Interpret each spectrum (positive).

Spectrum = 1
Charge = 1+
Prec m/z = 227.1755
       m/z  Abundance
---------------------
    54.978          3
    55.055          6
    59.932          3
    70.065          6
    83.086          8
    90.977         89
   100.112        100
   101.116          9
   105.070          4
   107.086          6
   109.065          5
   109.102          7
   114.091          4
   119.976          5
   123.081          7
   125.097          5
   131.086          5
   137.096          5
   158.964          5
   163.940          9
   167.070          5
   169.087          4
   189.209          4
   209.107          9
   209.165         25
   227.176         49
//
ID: Likely formula C12H22N2O2 ([M+H]+, ion C12H23N2O2+). A better scan would help confirm this. Elutes at 2.8 min.
Peak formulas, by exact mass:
- 227.176: C12H23N2O2+ (precursor)
- 209.165: C12H21N2O+
- 137.096: C9H13O+
- 131.086: C10H11+
- 125.097: C8H13O+
- 123.081: C8H11O+
- 114.091: C6H12NO+
- 109.102: C8H13+
- 109.065: C7H9O+
- 107.086: C8H11+
- 105.070: C8H9+
- 100.112: C6H14N+
- 83.086: C6H11+
- 70.065: C4H8N+
- 55.055: C4H7+

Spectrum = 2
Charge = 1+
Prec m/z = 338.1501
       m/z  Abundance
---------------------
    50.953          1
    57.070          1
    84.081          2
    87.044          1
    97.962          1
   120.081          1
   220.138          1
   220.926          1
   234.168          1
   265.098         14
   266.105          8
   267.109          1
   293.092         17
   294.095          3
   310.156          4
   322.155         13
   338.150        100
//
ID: Likely Zolpidem carboxylic acid, Cc1ccc2nc(-c3ccc(C(=O)O)cc3)c(CC(=O)N(C)C)n2c1 (C19H19N3O3, [M+H]+). Class: Azoles. Elutes at 2.8 min.
Possible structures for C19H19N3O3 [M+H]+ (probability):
- Zolpidem carboxylic acid, Cc1ccc2nc(-c3ccc(C(=O)O)cc3)c(CC(=O)N(C)C)n2c1: 81%
- Cc1ccc(-c2nc3ccc(C(=O)O)cn3c2CC(=O)N(C)C)cc1: 9%
- none of these: 10%
Peak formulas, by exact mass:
- 338.150: C19H20N3O3+ (precursor)
- 310.156: C18H20N3O2+
- 293.092: C17H13N2O3+
- 266.105: C16H14N2O2+•
- 265.098: C16H13N2O2+ from *Cc1c(-c2ccc(C(=O)O)cc2)nc2ccc(C)cn12
- 120.081: C8H10N+
- 87.044: C4H7O2+
- 84.081: C5H10N+
- 57.070: C4H9+

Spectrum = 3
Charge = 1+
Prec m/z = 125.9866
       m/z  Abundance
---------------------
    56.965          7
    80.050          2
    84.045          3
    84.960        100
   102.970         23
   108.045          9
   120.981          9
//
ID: Likely calcium adduct ion: CaC3H4NO2+. Elutes at 2.9 min.

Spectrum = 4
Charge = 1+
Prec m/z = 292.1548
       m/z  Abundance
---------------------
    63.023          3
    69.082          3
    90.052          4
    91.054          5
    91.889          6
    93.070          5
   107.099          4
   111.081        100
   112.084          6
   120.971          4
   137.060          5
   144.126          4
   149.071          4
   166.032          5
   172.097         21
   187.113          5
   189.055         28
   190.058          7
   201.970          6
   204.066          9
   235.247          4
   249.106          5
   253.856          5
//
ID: Ion formula probably C16H22NO4+. Elutes at 2.9 min.
Peak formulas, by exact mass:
- 204.066: C11H10NO3+
- 189.055: C11H9O3+
- 187.113: C13H15O+
- 172.097: C8H14NO3+
- 137.060: C8H9O2+
- 111.081: C7H11O+
- 93.070: C7H9+
- 91.054: C7H7+

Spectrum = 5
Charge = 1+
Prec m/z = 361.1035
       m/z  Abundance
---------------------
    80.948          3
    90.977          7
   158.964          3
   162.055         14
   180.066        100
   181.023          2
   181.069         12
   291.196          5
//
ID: Likely formula C17H16N2O7 ([M+H]+, ion C17H17N2O7+). A better scan would help confirm this. Elutes at 2.9 min.
Peak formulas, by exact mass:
- 180.066: C9H10NO3+
- 162.055: C9H8NO2+

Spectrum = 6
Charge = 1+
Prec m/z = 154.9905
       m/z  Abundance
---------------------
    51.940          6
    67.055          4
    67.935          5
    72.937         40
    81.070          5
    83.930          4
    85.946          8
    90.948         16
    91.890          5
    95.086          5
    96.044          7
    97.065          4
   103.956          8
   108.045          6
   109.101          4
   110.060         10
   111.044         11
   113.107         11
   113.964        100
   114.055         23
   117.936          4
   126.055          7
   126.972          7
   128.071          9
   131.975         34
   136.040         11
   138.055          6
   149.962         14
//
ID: Likely iron adduct ion: FeC4H7N2O+. Elutes at 2.9 min.

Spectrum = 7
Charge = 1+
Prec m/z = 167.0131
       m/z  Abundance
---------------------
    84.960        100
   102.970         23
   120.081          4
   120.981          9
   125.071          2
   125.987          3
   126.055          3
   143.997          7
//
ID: Likely inorganic or metal-containing ion. Elutes at 3.0 min.

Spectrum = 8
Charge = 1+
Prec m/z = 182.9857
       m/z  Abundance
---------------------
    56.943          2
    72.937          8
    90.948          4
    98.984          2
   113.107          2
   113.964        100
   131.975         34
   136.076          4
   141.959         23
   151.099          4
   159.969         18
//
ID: Likely inorganic or metal-containing ion. Elutes at 3.0 min.

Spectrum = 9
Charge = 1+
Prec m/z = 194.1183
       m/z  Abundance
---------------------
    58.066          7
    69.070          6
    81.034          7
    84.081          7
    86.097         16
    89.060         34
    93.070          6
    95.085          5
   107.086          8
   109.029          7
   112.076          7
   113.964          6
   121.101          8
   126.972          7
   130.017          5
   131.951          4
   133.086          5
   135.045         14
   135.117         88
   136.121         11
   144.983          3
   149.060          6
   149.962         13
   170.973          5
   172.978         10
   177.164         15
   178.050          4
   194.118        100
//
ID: Likely formula C11H15NO2 ([M+H]+, ion C11H16NO2+). A better scan would help confirm this. Elutes at 3.0 min.
Peak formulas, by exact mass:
- 194.118: C11H16NO2+ (precursor)
- 149.060: C9H9O2+
- 135.117: C10H15+
- 135.045: C8H7O2+
- 121.101: C9H13+
- 112.076: C6H10NO+
- 109.029: C6H5O2+
- 107.086: C8H11+
- 95.085: C7H11+
- 93.070: C7H9+
- 86.097: C5H12N+
- 84.081: C5H10N+
- 81.034: C5H5O+
- 69.070: C5H9+
- 58.066: C3H8N+

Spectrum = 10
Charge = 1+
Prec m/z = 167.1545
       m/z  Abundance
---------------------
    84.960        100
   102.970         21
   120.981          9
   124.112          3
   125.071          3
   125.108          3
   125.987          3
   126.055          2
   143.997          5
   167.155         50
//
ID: Ion formula probably C10H19N2+. The call may need more than this one scan. Some main peaks are unassigned, so the spectrum may be mixed. Elutes at 3.1 min.

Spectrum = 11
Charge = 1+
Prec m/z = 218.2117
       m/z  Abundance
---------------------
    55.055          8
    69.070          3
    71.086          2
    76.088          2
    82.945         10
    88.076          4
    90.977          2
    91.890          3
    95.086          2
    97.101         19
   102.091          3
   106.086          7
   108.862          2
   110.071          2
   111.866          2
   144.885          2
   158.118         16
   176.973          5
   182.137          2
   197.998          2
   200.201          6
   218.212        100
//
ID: Ion formula probably C12H28NO2+. Elutes at 3.1 min.
Peak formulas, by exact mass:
- 218.212: C12H28NO2+ (precursor)
- 200.201: C12H26NO+
- 97.101: C7H13+
- 95.086: C7H11+
- 71.086: C5H11+
- 69.070: C5H9+
- 55.055: C4H7+

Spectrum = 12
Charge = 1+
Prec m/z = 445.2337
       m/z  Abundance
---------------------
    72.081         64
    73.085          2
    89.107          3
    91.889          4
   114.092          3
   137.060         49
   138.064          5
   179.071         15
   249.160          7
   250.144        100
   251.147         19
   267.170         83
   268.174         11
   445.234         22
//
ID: Tentatively JBIR-94, COc1cc(CCC(=O)NCCCCNC(=O)CCc2ccc(O)c(OC)c2)ccc1O (C24H32N2O6, [M+H]+). Class: Phenols. Elutes at 3.1 min.
Possible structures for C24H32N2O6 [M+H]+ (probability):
- JBIR-94, COc1cc(CCC(=O)NCCCCNC(=O)CCc2ccc(O)c(OC)c2)ccc1O: 70%
- none of these: 30%
Peak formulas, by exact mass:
- 445.234: C24H33N2O6+ (precursor)
- 267.170: C14H23N2O3+
- 250.144: C14H20NO3+
- 249.160: C14H21N2O2+
- 179.071: C10H11O3+
- 137.060: C8H9O2+
- 72.081: C4H10N+

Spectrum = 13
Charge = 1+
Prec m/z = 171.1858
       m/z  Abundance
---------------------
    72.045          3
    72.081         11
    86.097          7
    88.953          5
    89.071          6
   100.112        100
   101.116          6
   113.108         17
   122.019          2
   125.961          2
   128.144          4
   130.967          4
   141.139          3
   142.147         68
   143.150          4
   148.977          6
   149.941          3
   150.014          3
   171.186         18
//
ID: Likely formula C10H22N2 ([M+H]+, ion C10H23N2+). Elutes at 3.1 min.
Possible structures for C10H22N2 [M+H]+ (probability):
- N,N,N',N'-tetraethylethene-1,2-diamine, CCN(C=CN(CC)CC)CC: 17%
- none of these: 83%
Peak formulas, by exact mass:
- 171.186: C10H23N2+ (precursor)
- 113.108: C6H13N2+
- 100.112: C6H14N+
- 86.097: C5H12N+
- 72.081: C4H10N+

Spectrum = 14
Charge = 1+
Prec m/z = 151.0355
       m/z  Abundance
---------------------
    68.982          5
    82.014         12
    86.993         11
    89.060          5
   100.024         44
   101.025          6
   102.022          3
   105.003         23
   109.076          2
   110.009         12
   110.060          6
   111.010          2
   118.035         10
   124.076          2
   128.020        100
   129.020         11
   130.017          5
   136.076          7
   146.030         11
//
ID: Likely magnesium adduct ion: MgC5H7N2O2+. Elutes at 3.1 min.

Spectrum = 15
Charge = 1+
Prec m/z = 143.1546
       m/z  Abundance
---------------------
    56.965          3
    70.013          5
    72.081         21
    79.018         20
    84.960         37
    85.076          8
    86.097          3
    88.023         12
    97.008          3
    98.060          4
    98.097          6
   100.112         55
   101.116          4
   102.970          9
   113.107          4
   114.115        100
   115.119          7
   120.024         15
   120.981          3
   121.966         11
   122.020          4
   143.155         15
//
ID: Likely formula C8H18N2 ([M+H]+, ion C8H19N2+). Elutes at 3.1 min.
Peak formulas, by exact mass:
- 143.155: C8H19N2+ (precursor)
- 113.107: C6H13N2+
- 100.112: C6H14N+
- 98.097: C6H12N+
- 85.076: C4H9N2+
- 72.081: C4H10N+

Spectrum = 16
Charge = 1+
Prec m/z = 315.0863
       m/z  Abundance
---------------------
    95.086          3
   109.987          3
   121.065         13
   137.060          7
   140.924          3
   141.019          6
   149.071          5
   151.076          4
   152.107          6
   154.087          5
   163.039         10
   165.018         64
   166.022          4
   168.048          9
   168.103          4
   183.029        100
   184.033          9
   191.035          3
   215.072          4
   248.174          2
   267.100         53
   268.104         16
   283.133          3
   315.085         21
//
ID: Likely formula C17H14O6 ([M+H]+, ion C17H15O6+). Elutes at 3.1 min.
Peak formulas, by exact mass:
- 315.085: C17H15O6+ (precursor)
- 215.072: C13H11O3+
- 183.029: C8H7O5+
- 165.018: C8H5O4+
- 163.039: C9H7O3+
- 151.076: C9H11O2+
- 141.019: C6H5O4+
- 137.060: C8H9O2+
- 121.065: C8H9O+

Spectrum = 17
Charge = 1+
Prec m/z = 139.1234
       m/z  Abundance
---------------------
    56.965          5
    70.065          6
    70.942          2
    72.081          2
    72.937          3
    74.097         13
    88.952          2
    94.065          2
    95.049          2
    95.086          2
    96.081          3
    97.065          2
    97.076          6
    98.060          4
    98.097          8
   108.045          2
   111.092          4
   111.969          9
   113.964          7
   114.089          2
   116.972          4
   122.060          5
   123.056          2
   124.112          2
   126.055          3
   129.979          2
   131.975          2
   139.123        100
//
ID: Ion formula probably C8H15N2+. A better scan would help confirm this. Elutes at 3.2 min.

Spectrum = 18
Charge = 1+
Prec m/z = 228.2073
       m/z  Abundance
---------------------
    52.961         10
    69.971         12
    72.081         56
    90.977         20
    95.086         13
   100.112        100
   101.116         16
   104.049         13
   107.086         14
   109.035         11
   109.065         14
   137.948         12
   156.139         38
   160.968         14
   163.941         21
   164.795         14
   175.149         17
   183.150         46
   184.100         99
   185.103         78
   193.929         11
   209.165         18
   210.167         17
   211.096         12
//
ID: Ion formula probably C12H26N3O+. The call may need more than this one scan. Elutes at 3.2 min.

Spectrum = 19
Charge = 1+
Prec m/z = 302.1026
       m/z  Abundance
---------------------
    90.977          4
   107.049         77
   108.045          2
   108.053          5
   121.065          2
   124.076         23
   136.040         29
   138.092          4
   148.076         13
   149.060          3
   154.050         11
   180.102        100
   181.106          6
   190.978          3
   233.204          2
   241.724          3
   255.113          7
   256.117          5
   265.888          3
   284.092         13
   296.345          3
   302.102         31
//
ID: Likely formula C16H15NO5 ([M+H]+, ion C16H16NO5+). Class: Benzene and substituted derivatives. Elutes at 3.2 min.
Peak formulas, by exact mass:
- 302.102: C16H16NO5+ (precursor)
- 284.092: C16H14NO4+
- 154.050: C7H8NO3+
- 148.076: C9H10NO+
- 136.040: C7H6NO2+
- 124.076: C7H10NO+
- 107.049: C7H7O+

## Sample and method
Species: Homo sapiens
Mass spectrometer: Q Exactive
Study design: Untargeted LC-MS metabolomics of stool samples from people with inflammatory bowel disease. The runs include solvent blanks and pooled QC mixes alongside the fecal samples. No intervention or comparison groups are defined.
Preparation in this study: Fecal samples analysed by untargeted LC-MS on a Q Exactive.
Material: feces
Clinical group: inflammatory bowel disease
Title: IBD Stool Samples Metabolomics
